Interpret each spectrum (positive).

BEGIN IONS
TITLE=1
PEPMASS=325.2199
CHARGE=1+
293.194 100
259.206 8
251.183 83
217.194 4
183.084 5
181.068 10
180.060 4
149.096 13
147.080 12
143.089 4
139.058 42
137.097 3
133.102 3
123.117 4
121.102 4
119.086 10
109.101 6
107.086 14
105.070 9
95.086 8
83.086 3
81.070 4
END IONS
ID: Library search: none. Formula candidates: C19H33O2S+ 0.84. If right, neutral C19H32O2S, [M+H]+. If C19H33O2S+: fragment formulas: 293.194 C18H29OS+, 259.206 C18H27O+, 251.183 C16H27S+, 217.194 C16H25+, 183.084 C10H15OS+, 181.068 C10H13OS+, 149.096 C10H13O+, 147.080 C10H11O+, 143.089 C8H15S+, 139.058 C8H11S+, 123.117 C9H15+, 119.086 C9H11+, 109.101 C8H13+, 107.086 C8H11+, 105.070 C8H9+, 95.086 C7H11+. Mass differences fit CH4O to 293.194. RT 669 s.

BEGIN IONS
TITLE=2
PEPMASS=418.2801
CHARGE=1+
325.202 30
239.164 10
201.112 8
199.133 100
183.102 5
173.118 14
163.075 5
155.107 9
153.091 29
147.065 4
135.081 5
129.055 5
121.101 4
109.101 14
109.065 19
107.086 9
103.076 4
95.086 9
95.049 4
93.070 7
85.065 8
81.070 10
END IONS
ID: Best ion formula, uncertain: C21H40NO7+. (p = 0.81). RT 632 s.
Peaks:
  m/z 325.202 C18H29O5+
  m/z 239.164 C14H23O3+
  m/z 201.112 C10H17O4+
  m/z 199.133 C11H19O3+
  m/z 183.102 C10H15O3+
  m/z 173.118 C9H17O3+
  m/z 163.075 C10H11O2+
  m/z 155.107 C9H15O2+
  m/z 153.091 C9H13O2+
  m/z 147.065 C6H11O4+
  m/z 135.081 C9H11O+
  m/z 129.055 C6H9O3+
  m/z 121.101 C9H13+
  m/z 109.101 C8H13+
  m/z 109.065 C7H9O+
  m/z 107.086 C8H11+
  m/z 103.076 C5H11O2+
  m/z 95.086 C7H11+
  m/z 95.049 C6H7O+
  m/z 93.070 C7H9+
  m/z 85.065 C5H9O+
  m/z 81.070 C6H9+
Chance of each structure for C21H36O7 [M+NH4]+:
  8% Bonactin, CCC(O)CC1CCC(C(C)C(=O)OC(C)CC2CCC(C(C)C(=O)O)O2)O1
  7% C=CC(C)(CCC=C(C)C(O)CC=C(C)C)OC1OC(CO)C(O)C(O)C1O
  5% C=CC(C)(O)CCC=C(C)CCC=C(C)COC1OC(CO)C(O)C(O)C1O
  80% none of these

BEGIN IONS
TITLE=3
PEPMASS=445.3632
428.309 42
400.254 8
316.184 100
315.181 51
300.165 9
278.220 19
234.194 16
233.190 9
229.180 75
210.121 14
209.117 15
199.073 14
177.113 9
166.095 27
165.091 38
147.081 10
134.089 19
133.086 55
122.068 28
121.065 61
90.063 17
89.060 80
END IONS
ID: Ion formula C24H49N2O5+; adduct and structure open. This ion alone may not settle the call. (p = 0.93). RT 630 s.
Peaks:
  m/z 233.190 C16H25O+
  m/z 229.180 C13H25O3+
  m/z 209.117 C12H17O3+
  m/z 165.091 C10H13O2+
  m/z 147.081 C10H11O+
  m/z 121.065 C8H9O+

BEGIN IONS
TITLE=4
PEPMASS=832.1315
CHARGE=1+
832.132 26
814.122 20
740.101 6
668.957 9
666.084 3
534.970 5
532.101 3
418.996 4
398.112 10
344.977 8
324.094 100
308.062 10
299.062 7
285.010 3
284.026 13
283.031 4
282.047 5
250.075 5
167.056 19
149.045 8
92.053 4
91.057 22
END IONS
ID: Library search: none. Formula: undetermined. Mass differences fit H2O to 814.122. By mass alone: 149.045 C5H9O5+. RT 639 s.

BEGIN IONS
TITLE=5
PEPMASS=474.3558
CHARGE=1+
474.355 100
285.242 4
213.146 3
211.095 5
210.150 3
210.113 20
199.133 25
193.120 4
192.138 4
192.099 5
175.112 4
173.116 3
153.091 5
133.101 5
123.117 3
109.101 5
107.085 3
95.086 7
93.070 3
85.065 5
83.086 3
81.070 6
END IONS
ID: Best ion formula, uncertain: C27H49NNaO4+. This ion alone may not settle the call. (p = 0.51). RT 695 s.
Peaks:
  m/z 474.355 precursor
  m/z 285.242 C17H33O3+
  m/z 213.146 C10H22NaO3+
  m/z 211.095 C9H16NaO4+
  m/z 210.150 C12H20NO2+
  m/z 210.113 C11H16NO3+
  m/z 199.133 C11H19O3+
  m/z 193.120 C10H18NaO2+
  m/z 192.138 C12H18NO+
  m/z 192.099 C9H15NNaO2+
  m/z 175.112 C12H15O+
  m/z 153.091 C9H13O2+
  m/z 133.101 C10H13+
  m/z 123.117 C9H15+
  m/z 109.101 C8H13+
  m/z 107.085 C8H11+
  m/z 95.086 C7H11+
  m/z 93.070 C7H9+
  m/z 85.065 C5H9O+
  m/z 83.086 C6H11+
  m/z 81.070 C6H9+

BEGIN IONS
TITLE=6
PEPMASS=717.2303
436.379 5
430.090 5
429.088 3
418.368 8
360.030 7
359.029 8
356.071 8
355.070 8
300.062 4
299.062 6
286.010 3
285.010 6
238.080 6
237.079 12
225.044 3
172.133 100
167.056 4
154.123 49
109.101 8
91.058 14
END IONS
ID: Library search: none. Formula: undetermined. By mass alone: 172.133 C9H18NO2+, 154.123 C9H16NO+, 109.101 C8H13+. RT 691 s.

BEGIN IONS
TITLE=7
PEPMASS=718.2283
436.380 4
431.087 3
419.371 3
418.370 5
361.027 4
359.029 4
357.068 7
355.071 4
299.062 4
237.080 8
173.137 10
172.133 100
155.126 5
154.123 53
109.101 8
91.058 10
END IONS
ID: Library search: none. Formula: undetermined. By mass alone: 172.133 C9H18NO2+, 154.123 C9H16NO+, 109.101 C8H13+. RT 691 s.

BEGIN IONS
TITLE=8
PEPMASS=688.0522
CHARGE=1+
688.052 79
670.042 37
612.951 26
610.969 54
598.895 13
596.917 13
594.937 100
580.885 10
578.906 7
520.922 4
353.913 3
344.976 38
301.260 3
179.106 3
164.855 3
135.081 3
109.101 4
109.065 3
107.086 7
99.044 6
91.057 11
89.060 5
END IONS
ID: Reads as inorganic or metal-containing ion. (p = 0.65). RT 484 s.

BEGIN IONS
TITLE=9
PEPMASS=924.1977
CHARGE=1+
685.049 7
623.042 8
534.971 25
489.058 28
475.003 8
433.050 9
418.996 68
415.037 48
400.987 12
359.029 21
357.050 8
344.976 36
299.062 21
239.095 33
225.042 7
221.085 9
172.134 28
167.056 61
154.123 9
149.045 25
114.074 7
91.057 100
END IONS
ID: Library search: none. Formula: undetermined. By mass alone: 172.134 C9H18NO2+, 154.123 C9H16NO+. RT 662 s.

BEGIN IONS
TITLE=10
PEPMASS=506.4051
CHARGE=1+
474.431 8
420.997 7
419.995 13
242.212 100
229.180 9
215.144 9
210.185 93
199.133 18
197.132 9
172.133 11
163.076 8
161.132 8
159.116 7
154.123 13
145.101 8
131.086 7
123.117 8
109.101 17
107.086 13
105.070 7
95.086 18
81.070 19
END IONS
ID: Best ion formula, uncertain: C27H56NO7+. This ion alone may not settle the call. (p = 0.64). RT 675 s.
Peaks:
  m/z 242.212 C14H28NO2+
  m/z 229.180 C13H25O3+
  m/z 210.185 C13H24NO+
  m/z 199.133 C11H19O3+
  m/z 197.132 C15H17+
  m/z 172.133 C9H18NO2+
  m/z 163.076 C10H11O2+
  m/z 161.132 C12H17+
  m/z 159.116 C12H15+
  m/z 154.123 C9H16NO+
  m/z 145.101 C11H13+
  m/z 131.086 C10H11+
  m/z 123.117 C9H15+
  m/z 109.101 C8H13+
  m/z 107.086 C8H11+
  m/z 105.070 C8H9+
  m/z 95.086 C7H11+
  m/z 81.070 C6H9+

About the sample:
Source given for the study: environmental samples
Acquired on: Q Exactive
Study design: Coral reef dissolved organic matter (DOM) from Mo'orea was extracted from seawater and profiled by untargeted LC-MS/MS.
Material: seawater DOM (PPL extract)
Method: Q Exactive LC-MS/MS, PPL extract
Setting: coral reef, Mo'orea
Dataset: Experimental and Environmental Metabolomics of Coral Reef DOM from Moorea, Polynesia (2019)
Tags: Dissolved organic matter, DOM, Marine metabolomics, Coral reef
